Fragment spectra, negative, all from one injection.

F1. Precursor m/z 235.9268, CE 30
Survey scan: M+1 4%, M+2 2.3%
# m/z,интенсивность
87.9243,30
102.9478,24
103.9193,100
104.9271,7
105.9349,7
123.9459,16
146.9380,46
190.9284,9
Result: Likely inorganic or metal-containing ion. Observed at 23.3 min.

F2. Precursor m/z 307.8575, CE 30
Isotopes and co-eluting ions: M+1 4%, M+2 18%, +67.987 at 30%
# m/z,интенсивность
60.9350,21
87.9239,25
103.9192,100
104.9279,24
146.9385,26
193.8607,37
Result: Likely inorganic or metal-containing ion. Observed at 23.4 min.

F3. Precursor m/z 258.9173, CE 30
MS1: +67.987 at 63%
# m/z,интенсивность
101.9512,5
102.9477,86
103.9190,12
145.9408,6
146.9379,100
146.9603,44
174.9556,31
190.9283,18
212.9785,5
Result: Likely inorganic or metal-containing ion. Observed at 23.4 min.

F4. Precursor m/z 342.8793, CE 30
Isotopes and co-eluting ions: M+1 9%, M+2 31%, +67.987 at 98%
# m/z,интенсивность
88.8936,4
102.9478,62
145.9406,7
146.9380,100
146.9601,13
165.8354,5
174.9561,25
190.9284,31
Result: Likely inorganic or metal-containing ion. Observed at 23.4 min.

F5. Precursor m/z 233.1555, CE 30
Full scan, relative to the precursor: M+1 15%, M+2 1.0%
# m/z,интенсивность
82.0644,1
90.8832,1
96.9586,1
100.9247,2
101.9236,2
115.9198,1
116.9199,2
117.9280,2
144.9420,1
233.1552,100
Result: Likely inorganic or metal-containing ion. Observed at 23.6 min.

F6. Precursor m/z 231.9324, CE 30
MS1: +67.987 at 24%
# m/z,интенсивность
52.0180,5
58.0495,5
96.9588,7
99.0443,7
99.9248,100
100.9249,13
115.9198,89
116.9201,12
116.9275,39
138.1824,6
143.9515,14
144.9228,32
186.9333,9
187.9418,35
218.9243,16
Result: Likely inorganic or metal-containing ion. Observed at 23.6 min.

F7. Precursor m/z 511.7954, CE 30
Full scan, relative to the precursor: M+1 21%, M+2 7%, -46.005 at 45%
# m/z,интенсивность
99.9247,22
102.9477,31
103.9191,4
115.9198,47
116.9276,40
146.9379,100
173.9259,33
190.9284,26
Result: Likely inorganic or metal-containing ion. Observed at 23.6 min.

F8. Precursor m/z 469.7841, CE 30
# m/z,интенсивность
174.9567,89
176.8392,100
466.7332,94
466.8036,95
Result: Likely inorganic or metal-containing ion. The spectrum may be mixed. Observed at 23.6 min.

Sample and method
Source given for the study: Reticulitermes speratus
Acquired on: Q Exactive
Sample metadata: isolate: QF_MT548; tissue: Queen food; organism: Reticulitermes speratus
